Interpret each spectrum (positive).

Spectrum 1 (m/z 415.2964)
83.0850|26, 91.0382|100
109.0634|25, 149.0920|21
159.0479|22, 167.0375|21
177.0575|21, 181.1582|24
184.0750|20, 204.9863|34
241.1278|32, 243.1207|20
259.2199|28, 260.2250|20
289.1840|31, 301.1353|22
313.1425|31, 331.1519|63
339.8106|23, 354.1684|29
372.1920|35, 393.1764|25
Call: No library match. Formula: undetermined. By mass alone: 91.0382 C3H7O3+, 83.0850 C6H11+. RT = 402 s

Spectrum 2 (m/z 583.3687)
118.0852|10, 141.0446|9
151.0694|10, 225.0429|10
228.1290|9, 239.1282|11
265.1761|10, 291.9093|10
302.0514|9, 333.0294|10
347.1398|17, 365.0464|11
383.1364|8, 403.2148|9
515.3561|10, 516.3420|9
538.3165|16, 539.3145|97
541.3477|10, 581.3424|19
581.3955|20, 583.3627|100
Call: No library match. Formula: undetermined. By mass alone: 141.0446 C9H5N2+, 118.0852 C5H12NO2+. RT = 483 s

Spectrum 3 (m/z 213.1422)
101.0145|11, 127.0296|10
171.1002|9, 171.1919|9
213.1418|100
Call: Best ion formula, uncertain: C11H21N2S+. RT = 569 s

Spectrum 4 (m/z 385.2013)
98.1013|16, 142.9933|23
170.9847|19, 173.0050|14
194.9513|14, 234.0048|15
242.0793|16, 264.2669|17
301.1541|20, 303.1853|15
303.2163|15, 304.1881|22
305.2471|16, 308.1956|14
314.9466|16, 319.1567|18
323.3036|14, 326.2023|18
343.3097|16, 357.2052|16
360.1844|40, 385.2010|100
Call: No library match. Formula: undetermined. Neutral losses: CO to 357.2052. RT = 416 s

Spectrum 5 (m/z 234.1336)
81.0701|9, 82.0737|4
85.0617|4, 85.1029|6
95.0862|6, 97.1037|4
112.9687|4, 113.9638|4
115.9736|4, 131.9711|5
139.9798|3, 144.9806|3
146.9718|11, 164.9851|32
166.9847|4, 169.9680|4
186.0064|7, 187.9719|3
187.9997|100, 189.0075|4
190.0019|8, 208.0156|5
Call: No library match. Formula: undetermined. By mass alone: 95.0862 C7H11+, 81.0701 C6H9+. RT = 429 s

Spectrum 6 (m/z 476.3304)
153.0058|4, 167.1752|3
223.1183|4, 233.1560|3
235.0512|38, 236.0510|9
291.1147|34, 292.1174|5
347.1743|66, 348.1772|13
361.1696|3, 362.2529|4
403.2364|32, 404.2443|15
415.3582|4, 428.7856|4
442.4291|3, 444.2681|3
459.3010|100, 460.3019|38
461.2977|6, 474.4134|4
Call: Best ion formula, uncertain: C30H42N3O2+. This scan alone may not settle the call. RT = 498 s.
Possible structures for C30H38N2O2 [M+NH4]+ (probability): Elacestrant, CCNCCc1ccc(CN(CC)c2cc(OC)ccc2C2CCc3cc(O)ccc3C2)cc1: 0.31 | not listed: 0.69
Annotated peaks: 459.3010 C30H39N2O2+ (NH3 lost) | 404.2443 C26H32N2O2+• | 403.2364 C26H31N2O2+ (C4H11N lost) | 347.1743 C22H23N2O2+ (C8H19N lost)

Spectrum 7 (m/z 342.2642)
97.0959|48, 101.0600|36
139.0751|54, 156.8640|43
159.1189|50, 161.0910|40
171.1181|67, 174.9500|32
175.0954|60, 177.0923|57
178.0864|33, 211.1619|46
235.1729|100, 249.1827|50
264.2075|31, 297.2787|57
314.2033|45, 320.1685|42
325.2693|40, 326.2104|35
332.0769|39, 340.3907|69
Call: Best ion formula, uncertain: C19H36NO4+. Much of the strong signal is not assigned to this ion. RT = 445 s

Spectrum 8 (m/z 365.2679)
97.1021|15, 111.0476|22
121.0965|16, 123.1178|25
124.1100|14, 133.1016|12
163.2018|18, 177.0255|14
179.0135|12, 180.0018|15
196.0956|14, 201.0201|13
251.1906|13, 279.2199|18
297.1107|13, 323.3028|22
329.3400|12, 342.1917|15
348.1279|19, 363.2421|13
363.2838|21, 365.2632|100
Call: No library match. Formula: undetermined. By mass alone: 133.1016 C10H13+, 123.1178 C9H15+, 121.0965 C4H13N2O2+, 97.1021 C7H13+. RT = 474 s

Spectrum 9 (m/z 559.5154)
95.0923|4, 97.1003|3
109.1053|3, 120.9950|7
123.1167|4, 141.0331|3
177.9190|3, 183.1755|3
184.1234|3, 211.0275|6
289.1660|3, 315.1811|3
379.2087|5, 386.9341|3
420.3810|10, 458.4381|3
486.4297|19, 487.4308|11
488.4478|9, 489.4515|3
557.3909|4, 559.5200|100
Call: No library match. Formula: undetermined. By mass alone: 123.1167 C9H15+, 97.1003 C7H13+. RT = 479 s

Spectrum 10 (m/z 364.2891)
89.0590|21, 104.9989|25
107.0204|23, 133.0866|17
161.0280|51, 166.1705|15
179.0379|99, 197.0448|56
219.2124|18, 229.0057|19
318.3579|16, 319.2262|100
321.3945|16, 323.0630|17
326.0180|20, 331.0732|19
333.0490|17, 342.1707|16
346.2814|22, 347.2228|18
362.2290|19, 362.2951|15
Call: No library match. Formula: undetermined. By mass alone: 133.0866 C6H13O3+, 89.0590 C4H9O2+. RT = 398 s

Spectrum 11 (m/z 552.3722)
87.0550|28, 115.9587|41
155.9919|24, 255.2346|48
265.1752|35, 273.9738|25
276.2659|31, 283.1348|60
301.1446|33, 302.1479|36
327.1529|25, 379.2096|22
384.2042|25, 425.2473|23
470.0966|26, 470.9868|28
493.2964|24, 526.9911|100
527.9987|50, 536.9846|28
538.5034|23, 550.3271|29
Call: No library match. Formula: undetermined. Neutral losses: C3H9N to 493.2964. By mass alone: 87.0550 C3H7N2O+. RT = 417 s

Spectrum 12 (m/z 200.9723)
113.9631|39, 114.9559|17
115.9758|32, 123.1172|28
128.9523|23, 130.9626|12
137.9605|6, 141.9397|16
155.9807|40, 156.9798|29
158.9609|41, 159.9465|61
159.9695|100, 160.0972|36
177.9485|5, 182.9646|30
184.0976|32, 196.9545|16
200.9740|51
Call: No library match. Formula: undetermined. Neutral losses: C2H2O to 158.9609. RT = 419 s

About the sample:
Source: Homo sapiens
Acquired on: maXis
Sample metadata: dentition stage: Mixed; method: C18 reverse phase, ESI positive, maXis; clinical group: severe dental caries; extract: methanol-water (4:1); material: saliva
Study: Children Saliva
Tags: Saliva Childhood Caries Health
MassIVE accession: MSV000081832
